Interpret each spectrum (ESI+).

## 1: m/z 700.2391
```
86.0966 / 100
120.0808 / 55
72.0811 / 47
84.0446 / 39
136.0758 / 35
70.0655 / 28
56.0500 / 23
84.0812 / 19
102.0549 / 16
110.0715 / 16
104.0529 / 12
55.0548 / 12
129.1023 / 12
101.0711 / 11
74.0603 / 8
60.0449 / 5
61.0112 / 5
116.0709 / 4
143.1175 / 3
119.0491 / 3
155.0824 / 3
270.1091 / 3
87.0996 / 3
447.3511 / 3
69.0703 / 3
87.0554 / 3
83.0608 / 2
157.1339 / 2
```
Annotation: Fragments with one fitting formula: 136.0758 C8H10NO+, 129.1023 C6H13N2O+, 120.0808 C8H10N+, 110.0715 C5H8N3+, 102.0549 C4H8NO2+, 101.0711 C4H9N2O+, 86.0966 C5H12N+, 84.0812 C5H10N+, 84.0446 C4H6NO+, 74.0603 C3H8NO+, 72.0811 C4H10N+, 70.0655 C4H8N+, 56.0500 C3H6N+, 55.0548 C4H7+. Often a marker: 136.0758 (tyrosine immonium), 120.0808 (phenylalanine immonium), 110.0715 (histidine immonium); isomers are possible. Formula: undetermined. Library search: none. Observed at 290 s.

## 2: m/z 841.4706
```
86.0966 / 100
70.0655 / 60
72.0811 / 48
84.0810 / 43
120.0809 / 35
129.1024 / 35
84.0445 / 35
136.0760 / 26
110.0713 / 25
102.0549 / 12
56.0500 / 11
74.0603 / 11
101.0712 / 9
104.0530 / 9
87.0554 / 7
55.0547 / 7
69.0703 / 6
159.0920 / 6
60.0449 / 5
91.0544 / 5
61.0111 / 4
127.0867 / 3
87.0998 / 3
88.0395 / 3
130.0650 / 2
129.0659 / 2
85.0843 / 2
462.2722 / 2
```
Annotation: Fragments with one fitting formula: 159.0920 C10H11N2+, 136.0760 C8H10NO+, 129.1024 C6H13N2O+, 120.0809 C8H10N+, 110.0713 C5H8N3+, 102.0549 C4H8NO2+, 101.0712 C4H9N2O+, 91.0544 C7H7+, 87.0554 C3H7N2O+, 86.0966 C5H12N+, 84.0810 C5H10N+, 84.0445 C4H6NO+, 74.0603 C3H8NO+, 72.0811 C4H10N+, 70.0655 C4H8N+, 69.0703 C5H9+, 60.0449 C2H6NO+, 56.0500 C3H6N+, 55.0547 C4H7+. Often a marker: 136.0760 (tyrosine immonium), 120.0809 (phenylalanine immonium), 110.0713 (histidine immonium); isomers are possible. Formula: undetermined. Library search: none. Observed at 271 s.

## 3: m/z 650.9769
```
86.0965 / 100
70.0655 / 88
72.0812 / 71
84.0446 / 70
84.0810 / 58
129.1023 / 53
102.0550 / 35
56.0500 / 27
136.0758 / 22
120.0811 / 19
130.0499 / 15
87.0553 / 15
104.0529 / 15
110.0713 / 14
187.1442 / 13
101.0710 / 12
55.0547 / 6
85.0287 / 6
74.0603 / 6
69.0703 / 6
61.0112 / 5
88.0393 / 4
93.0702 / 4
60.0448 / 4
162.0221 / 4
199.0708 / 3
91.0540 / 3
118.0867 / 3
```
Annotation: Fragments with one fitting formula: 136.0758 C8H10NO+, 130.0499 C5H8NO3+, 129.1023 C6H13N2O+, 120.0811 C8H10N+, 110.0713 C5H8N3+, 102.0550 C4H8NO2+, 101.0710 C4H9N2O+, 87.0553 C3H7N2O+, 86.0965 C5H12N+, 85.0287 C4H5O2+, 84.0810 C5H10N+, 84.0446 C4H6NO+, 74.0603 C3H8NO+, 72.0812 C4H10N+, 70.0655 C4H8N+, 69.0703 C5H9+, 56.0500 C3H6N+, 55.0547 C4H7+. Often a marker: 136.0758 (tyrosine immonium), 120.0811 (phenylalanine immonium), 86.0965 (leucine or isoleucine immonium); isomers are possible. Formula: undetermined. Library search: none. Observed at 285 s.

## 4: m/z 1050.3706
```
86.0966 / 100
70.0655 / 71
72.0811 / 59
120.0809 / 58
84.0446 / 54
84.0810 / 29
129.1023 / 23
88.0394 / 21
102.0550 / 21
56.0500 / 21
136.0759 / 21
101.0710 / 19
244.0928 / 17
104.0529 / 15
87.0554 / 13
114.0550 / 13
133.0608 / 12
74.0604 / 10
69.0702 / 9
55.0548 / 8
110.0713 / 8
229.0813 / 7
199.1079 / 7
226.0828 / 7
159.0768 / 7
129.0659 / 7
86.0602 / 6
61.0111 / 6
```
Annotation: Fragments with one fitting formula: 159.0768 C6H11N2O3+, 136.0759 C8H10NO+, 129.1023 C6H13N2O+, 129.0659 C5H9N2O2+, 120.0809 C8H10N+, 114.0550 C5H8NO2+, 110.0713 C5H8N3+, 102.0550 C4H8NO2+, 101.0710 C4H9N2O+, 88.0394 C3H6NO2+, 87.0554 C3H7N2O+, 86.0966 C5H12N+, 86.0602 C4H8NO+, 84.0810 C5H10N+, 84.0446 C4H6NO+, 74.0604 C3H8NO+, 72.0811 C4H10N+, 70.0655 C4H8N+, 69.0702 C5H9+, 56.0500 C3H6N+, 55.0548 C4H7+. Often a marker: 136.0759 (tyrosine immonium), 120.0809 (phenylalanine immonium), 86.0966 (leucine or isoleucine immonium); isomers are possible. Formula: undetermined. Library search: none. Observed at 286 s.

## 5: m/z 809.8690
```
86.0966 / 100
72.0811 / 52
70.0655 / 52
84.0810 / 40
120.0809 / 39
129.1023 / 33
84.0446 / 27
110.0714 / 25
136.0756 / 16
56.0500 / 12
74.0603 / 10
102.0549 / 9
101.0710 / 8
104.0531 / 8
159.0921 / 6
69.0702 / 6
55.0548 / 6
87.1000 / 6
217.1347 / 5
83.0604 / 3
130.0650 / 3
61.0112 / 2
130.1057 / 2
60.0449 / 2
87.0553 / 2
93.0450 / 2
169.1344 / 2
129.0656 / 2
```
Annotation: Fragments with one fitting formula: 159.0921 C10H11N2+, 136.0756 C8H10NO+, 129.1023 C6H13N2O+, 120.0809 C8H10N+, 110.0714 C5H8N3+, 102.0549 C4H8NO2+, 101.0710 C4H9N2O+, 86.0966 C5H12N+, 84.0810 C5H10N+, 84.0446 C4H6NO+, 74.0603 C3H8NO+, 72.0811 C4H10N+, 70.0655 C4H8N+, 69.0702 C5H9+, 56.0500 C3H6N+, 55.0548 C4H7+. Often a marker: 136.0756 (tyrosine immonium), 120.0809 (phenylalanine immonium), 110.0714 (histidine immonium); isomers are possible. Formula: undetermined. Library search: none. Observed at 272 s.

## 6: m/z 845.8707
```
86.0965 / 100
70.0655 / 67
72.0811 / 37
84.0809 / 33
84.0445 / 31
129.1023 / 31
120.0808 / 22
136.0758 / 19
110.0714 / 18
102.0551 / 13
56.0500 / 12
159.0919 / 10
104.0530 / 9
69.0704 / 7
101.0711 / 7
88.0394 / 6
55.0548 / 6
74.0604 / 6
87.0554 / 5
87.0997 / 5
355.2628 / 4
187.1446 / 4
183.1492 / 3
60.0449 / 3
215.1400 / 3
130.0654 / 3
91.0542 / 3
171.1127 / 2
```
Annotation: Fragments with one fitting formula: 159.0919 C10H11N2+, 136.0758 C8H10NO+, 129.1023 C6H13N2O+, 120.0808 C8H10N+, 110.0714 C5H8N3+, 102.0551 C4H8NO2+, 101.0711 C4H9N2O+, 88.0394 C3H6NO2+, 87.0554 C3H7N2O+, 86.0965 C5H12N+, 84.0809 C5H10N+, 84.0445 C4H6NO+, 74.0604 C3H8NO+, 72.0811 C4H10N+, 70.0655 C4H8N+, 69.0704 C5H9+, 56.0500 C3H6N+, 55.0548 C4H7+. Often a marker: 136.0758 (tyrosine immonium), 120.0808 (phenylalanine immonium), 110.0714 (histidine immonium); isomers are possible. Formula: undetermined. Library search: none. Observed at 294 s.

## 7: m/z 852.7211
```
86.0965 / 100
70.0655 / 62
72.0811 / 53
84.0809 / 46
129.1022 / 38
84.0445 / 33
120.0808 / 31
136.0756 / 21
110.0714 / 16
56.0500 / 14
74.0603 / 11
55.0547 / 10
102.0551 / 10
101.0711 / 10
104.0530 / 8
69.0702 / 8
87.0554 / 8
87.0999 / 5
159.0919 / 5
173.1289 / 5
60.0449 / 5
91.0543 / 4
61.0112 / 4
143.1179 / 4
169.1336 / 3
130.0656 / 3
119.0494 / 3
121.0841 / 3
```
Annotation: Fragments with one fitting formula: 173.1289 C8H17N2O2+, 159.0919 C10H11N2+, 136.0756 C8H10NO+, 129.1022 C6H13N2O+, 120.0808 C8H10N+, 110.0714 C5H8N3+, 102.0551 C4H8NO2+, 101.0711 C4H9N2O+, 87.0554 C3H7N2O+, 86.0965 C5H12N+, 84.0809 C5H10N+, 84.0445 C4H6NO+, 74.0603 C3H8NO+, 72.0811 C4H10N+, 70.0655 C4H8N+, 69.0702 C5H9+, 56.0500 C3H6N+, 55.0547 C4H7+. Often a marker: 136.0756 (tyrosine immonium), 120.0808 (phenylalanine immonium), 110.0714 (histidine immonium); isomers are possible. Formula: undetermined. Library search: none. Observed at 278 s.

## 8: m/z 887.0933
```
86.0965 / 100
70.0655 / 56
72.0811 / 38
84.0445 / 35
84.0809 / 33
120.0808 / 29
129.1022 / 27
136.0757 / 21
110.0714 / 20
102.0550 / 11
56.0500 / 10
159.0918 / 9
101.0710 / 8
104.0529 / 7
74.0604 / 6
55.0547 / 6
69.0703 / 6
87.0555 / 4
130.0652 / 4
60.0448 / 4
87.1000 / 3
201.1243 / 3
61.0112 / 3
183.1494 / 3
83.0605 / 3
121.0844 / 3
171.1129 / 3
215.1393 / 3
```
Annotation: Fragments with one fitting formula: 159.0918 C10H11N2+, 136.0757 C8H10NO+, 129.1022 C6H13N2O+, 120.0808 C8H10N+, 110.0714 C5H8N3+, 102.0550 C4H8NO2+, 101.0710 C4H9N2O+, 86.0965 C5H12N+, 84.0809 C5H10N+, 84.0445 C4H6NO+, 74.0604 C3H8NO+, 72.0811 C4H10N+, 70.0655 C4H8N+, 69.0703 C5H9+, 56.0500 C3H6N+, 55.0547 C4H7+. Often a marker: 136.0757 (tyrosine immonium), 120.0808 (phenylalanine immonium), 110.0714 (histidine immonium); isomers are possible. Formula: undetermined. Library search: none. Observed at 294 s.

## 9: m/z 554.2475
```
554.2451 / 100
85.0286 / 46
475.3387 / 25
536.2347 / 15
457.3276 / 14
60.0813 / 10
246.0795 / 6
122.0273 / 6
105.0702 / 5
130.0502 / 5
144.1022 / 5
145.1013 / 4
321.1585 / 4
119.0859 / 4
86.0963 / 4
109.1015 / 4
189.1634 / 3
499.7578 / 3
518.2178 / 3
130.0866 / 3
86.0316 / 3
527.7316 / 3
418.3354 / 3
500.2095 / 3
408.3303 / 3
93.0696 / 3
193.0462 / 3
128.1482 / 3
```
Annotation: Fragments with one fitting formula: 145.1013 C11H13+, 144.1022 C7H14NO2+, 130.0866 C6H12NO2+, 130.0502 C5H8NO3+, 119.0859 C9H11+, 109.1015 C8H13+, 105.0702 C8H9+, 93.0696 C7H9+, 86.0963 C5H12N+, 85.0286 C4H5O2+, 60.0813 C3H10N+. Often a marker: 85.0286 (the acylcarnitine marker); isomers are possible. Formula: undetermined. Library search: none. Observed at 288 s.

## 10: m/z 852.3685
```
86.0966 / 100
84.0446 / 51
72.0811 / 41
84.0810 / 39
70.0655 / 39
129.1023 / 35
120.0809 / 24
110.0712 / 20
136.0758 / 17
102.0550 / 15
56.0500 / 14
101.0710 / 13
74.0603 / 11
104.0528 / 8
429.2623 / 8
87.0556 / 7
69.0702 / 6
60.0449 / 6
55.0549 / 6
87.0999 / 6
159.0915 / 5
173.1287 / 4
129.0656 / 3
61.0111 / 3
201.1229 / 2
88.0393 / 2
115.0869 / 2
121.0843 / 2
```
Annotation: Fragments with one fitting formula: 159.0915 C10H11N2+, 136.0758 C8H10NO+, 129.1023 C6H13N2O+, 120.0809 C8H10N+, 110.0712 C5H8N3+, 102.0550 C4H8NO2+, 101.0710 C4H9N2O+, 87.0556 C3H7N2O+, 86.0966 C5H12N+, 84.0810 C5H10N+, 84.0446 C4H6NO+, 74.0603 C3H8NO+, 72.0811 C4H10N+, 70.0655 C4H8N+, 69.0702 C5H9+, 60.0449 C2H6NO+, 56.0500 C3H6N+, 55.0549 C4H7+. Often a marker: 136.0758 (tyrosine immonium), 120.0809 (phenylalanine immonium), 110.0712 (histidine immonium); isomers are possible. Formula: undetermined. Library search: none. Observed at 288 s.

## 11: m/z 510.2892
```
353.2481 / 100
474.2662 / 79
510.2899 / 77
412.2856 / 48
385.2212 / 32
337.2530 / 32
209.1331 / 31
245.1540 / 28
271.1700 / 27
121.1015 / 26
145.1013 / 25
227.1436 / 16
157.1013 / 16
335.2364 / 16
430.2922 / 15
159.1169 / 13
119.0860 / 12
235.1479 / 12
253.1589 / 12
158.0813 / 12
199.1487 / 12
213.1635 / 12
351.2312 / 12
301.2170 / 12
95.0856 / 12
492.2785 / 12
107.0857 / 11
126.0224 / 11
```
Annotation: Precursor loses H2O to 492.2785. Ranked ion formulas (unconfirmed): C27H44NO6S+ (score 0.69, explains 96%). Assuming C27H44NO6S+: fragments: 492.2785 C27H42NO5S+, 474.2662 C27H40NO4S+, 412.2856 C26H38NO3+, 385.2212 C24H33O2S+, 353.2481 C24H33O2+, 351.2312 C24H31O2+, 337.2530 C24H33O+, 335.2364 C24H31O+, 301.2170 C20H29O2+, 271.1700 C18H23O2+, 253.1589 C18H21O+, 245.1540 C16H21O2+, 235.1479 C18H19+, 227.1436 C16H19O+, 213.1635 C16H21+, 209.1331 C16H17+, 199.1487 C15H19+, 159.1169 C12H15+, 158.0813 C7H12NO3+, 157.1013 C12H13+, 145.1013 C11H13+, 126.0224 C2H8NO3S+, 121.1015 C9H13+, 119.0860 C9H11+, 107.0857 C8H11+, 95.0856 C7H11+. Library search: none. Observed at 270 s.

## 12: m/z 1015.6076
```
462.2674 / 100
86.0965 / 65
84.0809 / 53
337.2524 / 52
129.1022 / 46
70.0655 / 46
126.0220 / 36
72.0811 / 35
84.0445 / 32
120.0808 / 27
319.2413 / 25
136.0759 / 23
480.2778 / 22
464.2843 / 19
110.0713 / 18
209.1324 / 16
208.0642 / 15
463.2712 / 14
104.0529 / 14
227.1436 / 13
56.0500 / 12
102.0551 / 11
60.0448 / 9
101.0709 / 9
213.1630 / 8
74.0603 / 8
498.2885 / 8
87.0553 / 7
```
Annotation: Fragments with one fitting formula: 136.0759 C8H10NO+, 129.1022 C6H13N2O+, 120.0808 C8H10N+, 110.0713 C5H8N3+, 102.0551 C4H8NO2+, 101.0709 C4H9N2O+, 87.0553 C3H7N2O+, 86.0965 C5H12N+, 84.0809 C5H10N+, 84.0445 C4H6NO+, 74.0603 C3H8NO+, 72.0811 C4H10N+, 70.0655 C4H8N+, 60.0448 C2H6NO+, 56.0500 C3H6N+. Often a marker: 136.0759 (tyrosine immonium), 120.0808 (phenylalanine immonium), 110.0713 (histidine immonium); isomers are possible. Formula: undetermined. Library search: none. Observed at 275 s.

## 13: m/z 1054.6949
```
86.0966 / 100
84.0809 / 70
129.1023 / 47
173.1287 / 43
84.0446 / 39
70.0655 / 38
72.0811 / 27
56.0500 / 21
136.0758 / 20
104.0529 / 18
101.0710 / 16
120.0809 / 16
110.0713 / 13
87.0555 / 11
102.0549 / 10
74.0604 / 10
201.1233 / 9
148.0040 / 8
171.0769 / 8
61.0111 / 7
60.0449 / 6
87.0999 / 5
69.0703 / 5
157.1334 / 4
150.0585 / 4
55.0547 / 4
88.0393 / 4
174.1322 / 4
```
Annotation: Fragments with one fitting formula: 173.1287 C8H17N2O2+, 171.0769 C7H11N2O3+, 136.0758 C8H10NO+, 129.1023 C6H13N2O+, 120.0809 C8H10N+, 110.0713 C5H8N3+, 102.0549 C4H8NO2+, 101.0710 C4H9N2O+, 87.0555 C3H7N2O+, 86.0966 C5H12N+, 84.0809 C5H10N+, 84.0446 C4H6NO+, 74.0604 C3H8NO+, 72.0811 C4H10N+, 70.0655 C4H8N+, 69.0703 C5H9+, 60.0449 C2H6NO+, 56.0500 C3H6N+. Often a marker: 136.0758 (tyrosine immonium), 120.0809 (phenylalanine immonium), 86.0966 (leucine or isoleucine immonium); isomers are possible. Formula: undetermined. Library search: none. Observed at 276 s.

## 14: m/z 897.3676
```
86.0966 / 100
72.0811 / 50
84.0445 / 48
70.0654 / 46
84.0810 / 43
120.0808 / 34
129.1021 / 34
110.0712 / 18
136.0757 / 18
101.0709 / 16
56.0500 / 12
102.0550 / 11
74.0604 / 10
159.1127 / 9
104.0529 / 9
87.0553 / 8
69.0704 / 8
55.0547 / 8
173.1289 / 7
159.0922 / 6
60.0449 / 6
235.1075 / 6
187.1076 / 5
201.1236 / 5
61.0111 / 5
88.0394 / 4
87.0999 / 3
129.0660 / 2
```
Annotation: Fragments with one fitting formula: 173.1289 C8H17N2O2+, 159.1127 C7H15N2O2+, 159.0922 C10H11N2+, 136.0757 C8H10NO+, 129.1021 C6H13N2O+, 120.0808 C8H10N+, 110.0712 C5H8N3+, 102.0550 C4H8NO2+, 101.0709 C4H9N2O+, 87.0553 C3H7N2O+, 86.0966 C5H12N+, 84.0810 C5H10N+, 84.0445 C4H6NO+, 74.0604 C3H8NO+, 72.0811 C4H10N+, 70.0654 C4H8N+, 69.0704 C5H9+, 60.0449 C2H6NO+, 56.0500 C3H6N+, 55.0547 C4H7+. Often a marker: 136.0757 (tyrosine immonium), 120.0808 (phenylalanine immonium), 110.0712 (histidine immonium); isomers are possible. Formula: undetermined. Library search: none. Observed at 290 s.

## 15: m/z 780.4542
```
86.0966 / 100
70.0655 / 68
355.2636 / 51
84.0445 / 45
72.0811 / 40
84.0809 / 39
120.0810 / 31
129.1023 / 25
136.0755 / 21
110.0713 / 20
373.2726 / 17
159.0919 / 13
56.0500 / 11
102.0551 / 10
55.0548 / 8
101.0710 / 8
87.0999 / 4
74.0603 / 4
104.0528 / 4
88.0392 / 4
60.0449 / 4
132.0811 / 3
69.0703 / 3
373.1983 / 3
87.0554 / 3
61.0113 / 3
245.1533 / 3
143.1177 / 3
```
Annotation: Fragments with one fitting formula: 159.0919 C10H11N2+, 136.0755 C8H10NO+, 129.1023 C6H13N2O+, 120.0810 C8H10N+, 110.0713 C5H8N3+, 102.0551 C4H8NO2+, 101.0710 C4H9N2O+, 86.0966 C5H12N+, 84.0809 C5H10N+, 84.0445 C4H6NO+, 72.0811 C4H10N+, 70.0655 C4H8N+, 56.0500 C3H6N+, 55.0548 C4H7+. Often a marker: 136.0755 (tyrosine immonium), 120.0810 (phenylalanine immonium), 110.0713 (histidine immonium); isomers are possible. Formula: undetermined. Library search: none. Observed at 296 s.

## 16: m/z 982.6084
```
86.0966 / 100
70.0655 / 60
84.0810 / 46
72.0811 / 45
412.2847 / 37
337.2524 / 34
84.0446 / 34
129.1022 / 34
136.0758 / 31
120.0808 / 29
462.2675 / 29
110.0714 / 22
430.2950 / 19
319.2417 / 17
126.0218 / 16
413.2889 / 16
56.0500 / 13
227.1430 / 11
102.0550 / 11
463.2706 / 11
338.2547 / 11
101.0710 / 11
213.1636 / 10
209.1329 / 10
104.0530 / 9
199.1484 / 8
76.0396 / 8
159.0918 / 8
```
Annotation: Fragments with one fitting formula: 159.0918 C10H11N2+, 136.0758 C8H10NO+, 129.1022 C6H13N2O+, 120.0808 C8H10N+, 110.0714 C5H8N3+, 102.0550 C4H8NO2+, 101.0710 C4H9N2O+, 86.0966 C5H12N+, 84.0810 C5H10N+, 84.0446 C4H6NO+, 76.0396 C2H6NO2+, 72.0811 C4H10N+, 70.0655 C4H8N+, 56.0500 C3H6N+. Often a marker: 136.0758 (tyrosine immonium), 120.0808 (phenylalanine immonium), 110.0714 (histidine immonium); isomers are possible. Formula: undetermined. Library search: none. Observed at 271 s.

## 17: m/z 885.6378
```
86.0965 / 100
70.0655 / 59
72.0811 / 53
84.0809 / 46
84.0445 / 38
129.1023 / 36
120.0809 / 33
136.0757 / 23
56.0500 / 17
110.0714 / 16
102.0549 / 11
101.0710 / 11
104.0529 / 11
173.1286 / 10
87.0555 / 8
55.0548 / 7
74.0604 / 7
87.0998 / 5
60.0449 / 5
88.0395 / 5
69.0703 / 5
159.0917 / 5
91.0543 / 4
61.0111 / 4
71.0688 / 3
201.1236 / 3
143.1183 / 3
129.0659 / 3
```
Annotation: Fragments with one fitting formula: 173.1286 C8H17N2O2+, 136.0757 C8H10NO+, 129.1023 C6H13N2O+, 120.0809 C8H10N+, 110.0714 C5H8N3+, 102.0549 C4H8NO2+, 101.0710 C4H9N2O+, 87.0555 C3H7N2O+, 86.0965 C5H12N+, 84.0809 C5H10N+, 84.0445 C4H6NO+, 74.0604 C3H8NO+, 72.0811 C4H10N+, 70.0655 C4H8N+, 56.0500 C3H6N+, 55.0548 C4H7+. Often a marker: 136.0757 (tyrosine immonium), 120.0809 (phenylalanine immonium), 110.0714 (histidine immonium); isomers are possible. Formula: undetermined. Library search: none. Observed at 278 s.

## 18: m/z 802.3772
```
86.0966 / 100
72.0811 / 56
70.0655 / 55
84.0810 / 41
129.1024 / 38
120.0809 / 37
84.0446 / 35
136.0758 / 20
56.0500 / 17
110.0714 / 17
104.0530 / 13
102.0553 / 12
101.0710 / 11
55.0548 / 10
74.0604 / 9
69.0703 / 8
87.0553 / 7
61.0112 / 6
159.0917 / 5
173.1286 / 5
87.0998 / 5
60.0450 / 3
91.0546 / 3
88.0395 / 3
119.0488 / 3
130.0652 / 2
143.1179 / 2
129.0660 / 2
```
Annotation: Fragments with one fitting formula: 173.1286 C8H17N2O2+, 159.0917 C10H11N2+, 136.0758 C8H10NO+, 129.1024 C6H13N2O+, 120.0809 C8H10N+, 110.0714 C5H8N3+, 102.0553 C4H8NO2+, 101.0710 C4H9N2O+, 87.0553 C3H7N2O+, 86.0966 C5H12N+, 84.0810 C5H10N+, 84.0446 C4H6NO+, 74.0604 C3H8NO+, 72.0811 C4H10N+, 70.0655 C4H8N+, 69.0703 C5H9+, 56.0500 C3H6N+, 55.0548 C4H7+. Often a marker: 136.0758 (tyrosine immonium), 120.0809 (phenylalanine immonium), 110.0714 (histidine immonium); isomers are possible. Formula: undetermined. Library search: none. Observed at 282 s.

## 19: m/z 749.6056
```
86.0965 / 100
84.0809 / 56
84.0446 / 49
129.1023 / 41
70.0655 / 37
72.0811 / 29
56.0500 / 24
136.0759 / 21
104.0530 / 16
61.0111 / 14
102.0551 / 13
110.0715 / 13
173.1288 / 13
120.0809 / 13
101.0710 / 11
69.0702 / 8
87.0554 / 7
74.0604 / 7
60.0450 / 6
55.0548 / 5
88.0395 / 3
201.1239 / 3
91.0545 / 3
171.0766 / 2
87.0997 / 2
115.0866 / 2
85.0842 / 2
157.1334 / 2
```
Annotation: Fragments with one fitting formula: 173.1288 C8H17N2O2+, 136.0759 C8H10NO+, 129.1023 C6H13N2O+, 120.0809 C8H10N+, 110.0715 C5H8N3+, 102.0551 C4H8NO2+, 101.0710 C4H9N2O+, 87.0554 C3H7N2O+, 86.0965 C5H12N+, 84.0809 C5H10N+, 84.0446 C4H6NO+, 74.0604 C3H8NO+, 72.0811 C4H10N+, 70.0655 C4H8N+, 69.0702 C5H9+, 60.0450 C2H6NO+, 56.0500 C3H6N+. Often a marker: 136.0759 (tyrosine immonium), 86.0965 (leucine or isoleucine immonium), 84.0809 (lysine or pipecolate immonium); isomers are possible. Formula: undetermined. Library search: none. Observed at 275 s.
